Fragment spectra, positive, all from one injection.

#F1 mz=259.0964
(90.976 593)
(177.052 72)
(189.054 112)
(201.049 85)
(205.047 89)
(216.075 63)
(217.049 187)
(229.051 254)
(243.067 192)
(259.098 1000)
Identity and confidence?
Composition C15H15O4+; not identified further. Retention time: 14.4 min.

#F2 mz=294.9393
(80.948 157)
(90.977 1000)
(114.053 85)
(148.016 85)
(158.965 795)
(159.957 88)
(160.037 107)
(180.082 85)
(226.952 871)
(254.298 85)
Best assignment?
Reads as inorganic or metal-containing ion. Retention time: 14.4 min.

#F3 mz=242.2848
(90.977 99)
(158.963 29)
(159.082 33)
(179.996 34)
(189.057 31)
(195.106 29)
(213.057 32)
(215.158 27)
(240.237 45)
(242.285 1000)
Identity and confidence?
Ion formula probably C16H36N+. A better scan would help confirm this. Retention time: 14.4 min.

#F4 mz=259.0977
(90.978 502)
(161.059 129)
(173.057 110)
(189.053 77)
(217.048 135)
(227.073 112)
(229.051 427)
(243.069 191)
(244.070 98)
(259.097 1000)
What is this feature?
No formula scored well. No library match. Retention time: 14.4 min.

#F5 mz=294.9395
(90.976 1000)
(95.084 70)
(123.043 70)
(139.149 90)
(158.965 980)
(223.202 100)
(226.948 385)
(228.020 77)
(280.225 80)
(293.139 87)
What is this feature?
Reads as inorganic or metal-containing ion. Retention time: 14.4 min.

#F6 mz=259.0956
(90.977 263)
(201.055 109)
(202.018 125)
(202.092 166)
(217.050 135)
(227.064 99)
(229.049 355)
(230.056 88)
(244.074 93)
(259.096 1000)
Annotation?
Losses from the precursor: C3H6 to 217.050. No formula scored well. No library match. Retention time: 14.4 min.

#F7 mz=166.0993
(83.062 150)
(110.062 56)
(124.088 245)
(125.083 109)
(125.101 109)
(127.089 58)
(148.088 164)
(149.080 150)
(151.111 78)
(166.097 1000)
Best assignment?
Losses from the precursor: H2O to 148.088, C2H2O to 124.088. No formula scored well. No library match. Retention time: 14.4 min.

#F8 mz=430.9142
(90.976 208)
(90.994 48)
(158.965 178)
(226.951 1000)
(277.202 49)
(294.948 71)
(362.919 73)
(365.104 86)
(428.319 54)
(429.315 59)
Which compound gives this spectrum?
Reads as inorganic or metal-containing ion. A better scan would help confirm this. Retention time: 14.4 min.

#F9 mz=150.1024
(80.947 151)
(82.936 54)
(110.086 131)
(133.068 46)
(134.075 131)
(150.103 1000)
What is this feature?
Ion formula probably C8H12N3+. A better scan would help confirm this. Retention time: 14.5 min.

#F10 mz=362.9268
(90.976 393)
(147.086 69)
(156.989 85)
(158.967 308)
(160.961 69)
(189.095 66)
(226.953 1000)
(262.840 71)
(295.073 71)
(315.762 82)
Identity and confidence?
Reads as inorganic or metal-containing ion. Retention time: 14.5 min.

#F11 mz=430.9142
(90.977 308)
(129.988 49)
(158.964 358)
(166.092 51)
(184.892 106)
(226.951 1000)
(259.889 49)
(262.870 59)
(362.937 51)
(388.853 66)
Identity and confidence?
Reads as inorganic or metal-containing ion. Retention time: 14.5 min.

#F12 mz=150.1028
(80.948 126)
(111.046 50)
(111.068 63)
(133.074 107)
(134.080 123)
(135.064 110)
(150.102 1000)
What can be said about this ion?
Ion formula probably C8H12N3+. A better scan would help confirm this. Retention time: 14.5 min.

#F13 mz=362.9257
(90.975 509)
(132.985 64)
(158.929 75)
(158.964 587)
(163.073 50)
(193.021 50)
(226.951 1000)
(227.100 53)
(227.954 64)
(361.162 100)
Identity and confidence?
Reads as inorganic or metal-containing ion. Retention time: 14.5 min.

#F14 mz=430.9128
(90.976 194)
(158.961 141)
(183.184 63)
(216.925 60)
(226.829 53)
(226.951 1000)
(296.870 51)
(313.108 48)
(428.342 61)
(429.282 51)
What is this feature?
Reads as inorganic or metal-containing ion. Retention time: 14.5 min.

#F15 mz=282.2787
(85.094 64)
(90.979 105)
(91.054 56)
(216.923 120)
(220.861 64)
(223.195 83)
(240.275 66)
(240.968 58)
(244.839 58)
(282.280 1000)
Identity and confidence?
Composition C18H36NO+; not identified further. A better scan would help confirm this. Retention time: 14.5 min.

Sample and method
Organism or sample type: Citrus sinensis
Acquired on: maXis 4G
Preparation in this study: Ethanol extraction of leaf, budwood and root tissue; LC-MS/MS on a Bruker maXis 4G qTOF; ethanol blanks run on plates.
Material: Roots
Health: Sick
Setting: orchard grove
Strain: Valencia scion
Disease rating: 4
Genotype: rootstock Swingle
Extract: ethanol
Data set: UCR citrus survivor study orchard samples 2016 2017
